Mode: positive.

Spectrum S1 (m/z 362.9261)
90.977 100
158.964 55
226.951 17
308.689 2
Reads as salt cluster ion (C5H5O10Na6+). Elutes at 8.3 min.

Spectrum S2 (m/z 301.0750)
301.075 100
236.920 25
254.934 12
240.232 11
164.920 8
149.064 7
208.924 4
The ion is C18H15NaOP+. Another ion of the same compound would help confirm this. Elutes at 8.3 min.

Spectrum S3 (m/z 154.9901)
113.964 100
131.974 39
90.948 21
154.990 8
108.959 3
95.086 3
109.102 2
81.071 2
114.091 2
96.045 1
Reads as iron adduct ion (FeC4H7N2O+). Elutes at 8.4 min.

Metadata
MS platform: Q Exactive
Sample metadata: run type: standard; method: Q Exactive, positive mode, top5 DDA; material: standard 7-hydroxy-L-NGG
Title: Pseudonitzschia Cell Extracts 191228
